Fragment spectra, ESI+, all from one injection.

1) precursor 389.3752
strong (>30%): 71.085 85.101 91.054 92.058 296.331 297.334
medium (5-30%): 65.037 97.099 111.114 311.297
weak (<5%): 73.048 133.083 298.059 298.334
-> Low-mass fragments fit 91.054 C7H7+, 85.101 C6H13+, 71.085 C5H11+. Possible markers: 91.054 (benzyl or tropylium). RT 304 s.

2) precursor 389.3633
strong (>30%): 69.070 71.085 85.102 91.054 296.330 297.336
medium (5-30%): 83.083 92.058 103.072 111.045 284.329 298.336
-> Low-mass fragments fit 111.045 C6H7O2+, 91.054 C7H7+, 85.102 C6H13+, 71.085 C5H11+, 69.070 C5H9+. Possible markers: 91.054 (benzyl or tropylium). RT 283 s.

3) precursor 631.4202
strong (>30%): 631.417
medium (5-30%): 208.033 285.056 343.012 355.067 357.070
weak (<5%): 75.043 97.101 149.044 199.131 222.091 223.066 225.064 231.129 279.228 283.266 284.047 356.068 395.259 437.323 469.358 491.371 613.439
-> Low-mass fragments fit 97.101 C7H13+, 75.043 C3H7O2+. RT 269 s.

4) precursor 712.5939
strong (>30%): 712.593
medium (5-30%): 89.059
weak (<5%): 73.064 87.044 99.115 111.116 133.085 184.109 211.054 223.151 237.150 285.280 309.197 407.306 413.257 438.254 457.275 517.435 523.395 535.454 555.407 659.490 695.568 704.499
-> Low-mass fragments fit 111.116 C8H15+, 89.059 C4H9O2+, 87.044 C4H7O2+. Possible markers: 89.059 (polyethylene glycol unit). RT 294 s.

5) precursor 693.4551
strong (>30%): 693.455 [C37H66NaO10+ (precursor)]
medium (5-30%): 145.086 [C7H13O3+] 199.129 [C9H20NaO3+]
weak (<5%): 88.048 173.099 173.156 209.114 [C10H18NaO3+] 233.177 337.270 [C19H38NaO3+] 379.242 [C29H31+] 414.268 415.270 448.306 483.367 517.388 565.419 659.486
-> Ion formula probably C37H66NaO10+. RT 280 s.

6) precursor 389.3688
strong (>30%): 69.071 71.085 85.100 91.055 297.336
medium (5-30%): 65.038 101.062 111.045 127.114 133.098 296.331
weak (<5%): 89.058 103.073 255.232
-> Low-mass fragments fit 111.045 C6H7O2+, 91.055 C7H7+, 85.100 C6H13+, 71.085 C5H11+, 69.071 C5H9+. Possible markers: 91.055 (benzyl or tropylium). RT 298 s.

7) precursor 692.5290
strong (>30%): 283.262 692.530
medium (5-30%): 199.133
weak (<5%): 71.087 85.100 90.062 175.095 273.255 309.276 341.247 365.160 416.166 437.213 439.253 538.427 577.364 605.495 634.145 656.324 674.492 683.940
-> Low-mass fragments fit 85.100 C6H13+. Tentative formulas, best first: C44H70NO5+, score 0.15. RT 273 s.

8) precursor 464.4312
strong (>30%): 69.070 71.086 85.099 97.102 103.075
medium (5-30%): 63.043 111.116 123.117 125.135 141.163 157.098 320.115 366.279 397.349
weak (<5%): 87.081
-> Low-mass fragments fit 141.163 C10H21+, 123.117 C9H15+, 111.116 C8H15+, 97.102 C7H13+, 71.086 C5H11+, 69.070 C5H9+. RT 301 s.

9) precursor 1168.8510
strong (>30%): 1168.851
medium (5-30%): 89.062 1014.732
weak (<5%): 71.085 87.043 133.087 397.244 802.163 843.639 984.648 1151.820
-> Low-mass fragments fit 87.043 C4H7O2+, 71.085 C5H11+. RT 280 s.

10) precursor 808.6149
strong (>30%): 808.614 [C43H86NO12+ (precursor)]
medium (5-30%): 199.132 [C11H19O3+] 311.295 [C20H39O2+]
weak (<5%): 109.100 [C8H13+] 125.059 [C7H9O2+] 133.089 181.111 183.105 184.033 312.294 331.214 387.283 399.357 503.311 667.529
-> C43H86NO12+; most likely C43H82O12 as [M+NH4]+. No structure assigned. (p = 0.86). RT 296 s.
Possible structures for C43H82O12 [M+NH4]+ (probability): CCCCCCCCCCCCCCCCCC(=O)OCCOCCOCCOCCOCCOCCOCCOCCOC(=O)CCCCCCCC=O (in silico) (21%); something else (79%)

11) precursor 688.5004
strong (>30%): 227.129 [C12H19O4+] 397.222 415.234 [C21H35O8+] 483.368 [C28H51O6+] 653.462 [C37H65O9+]
medium (5-30%): 125.097 [C8H13O+] 298.345 [C20H44N+] 385.240 398.227 416.236 484.370 654.460 [C36H64NO9+] 671.473 [C37H67O10+] 688.502 [C37H70NO10+ (precursor)]
weak (<5%): 85.103 97.101 239.237 277.212 377.307 497.418 [C30H57O5+] 525.414 611.442 652.387 652.524
-> Ion formula probably C37H70NO10+. RT 279 s.

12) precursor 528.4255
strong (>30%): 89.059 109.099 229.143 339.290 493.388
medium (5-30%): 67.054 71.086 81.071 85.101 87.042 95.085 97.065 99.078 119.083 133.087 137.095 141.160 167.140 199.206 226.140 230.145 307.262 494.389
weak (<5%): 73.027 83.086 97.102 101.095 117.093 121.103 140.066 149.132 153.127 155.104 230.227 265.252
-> Low-mass fragments fit 97.065 C6H9O+, 95.085 C7H11+, 89.059 C4H9O2+, 85.101 C6H13+, 81.071 C6H9+, 71.086 C5H11+, 67.054 C5H7+. Possible markers: 89.059 (polyethylene glycol unit). RT 276 s.

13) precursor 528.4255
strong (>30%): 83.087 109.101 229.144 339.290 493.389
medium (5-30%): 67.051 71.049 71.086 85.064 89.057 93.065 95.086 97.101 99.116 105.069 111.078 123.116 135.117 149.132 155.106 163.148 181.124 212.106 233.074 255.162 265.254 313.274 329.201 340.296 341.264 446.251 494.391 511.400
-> Low-mass fragments fit 163.148 C12H19+, 149.132 C11H17+, 135.117 C10H15+, 123.116 C9H15+, 109.101 C8H13+, 99.116 C7H15+, 97.101 C7H13+, 95.086 C7H11+, 71.086 C5H11+. RT 292 s.

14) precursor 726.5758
strong (>30%): 89.059 177.112 339.325 [C22H43O2+] 709.547 [C38H77O11+]
medium (5-30%): 117.091 [C6H13O2+] 308.297 340.333 397.917 493.408 [C27H57O7+] 499.680 554.384 606.485 710.543 [C37H76NO11+]
weak (<5%): 477.348
-> C38H80NO11+; most likely C38H76O11 as [M+NH4]+. No structure assigned. (p = 0.73). RT 309 s.
Possible structures for C38H76O11 [M+NH4]+ (probability): CCCCCCCCC=CCCCCCCCCOCCOCCOCCOCCOCCOCCOCCOCCOCCOCCO (23%); CCCCCCCCCCCCCCCCCCCC(=O)OCCOCCOCCOCCOCCOCCOCCOCCOCCO (in silico) (11%); something else (66%)

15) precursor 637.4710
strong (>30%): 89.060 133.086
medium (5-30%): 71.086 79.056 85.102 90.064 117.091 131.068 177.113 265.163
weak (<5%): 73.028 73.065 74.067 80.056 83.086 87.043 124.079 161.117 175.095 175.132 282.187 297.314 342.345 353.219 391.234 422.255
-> Low-mass fragments fit 117.091 C6H13O2+, 89.060 C4H9O2+, 85.102 C6H13+, 71.086 C5H11+. Possible markers: 89.060 (polyethylene glycol unit). RT 273 s.

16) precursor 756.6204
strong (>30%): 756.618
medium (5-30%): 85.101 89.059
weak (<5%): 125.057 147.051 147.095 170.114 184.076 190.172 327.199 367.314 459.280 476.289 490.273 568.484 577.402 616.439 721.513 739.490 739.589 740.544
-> Mass differences fit NH3 to 739.589. Low-mass fragments fit 89.059 C4H9O2+, 85.101 C6H13+. Possible markers: 89.059 (polyethylene glycol unit). RT 293 s.

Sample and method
Mass spectrometer: 6560 Q-TOF LC/MS
Study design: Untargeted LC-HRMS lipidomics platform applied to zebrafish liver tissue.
Run type: pooled QC
Project: Lipidomics of zebrafish liver tissues
Tags: lipidomics
Accession: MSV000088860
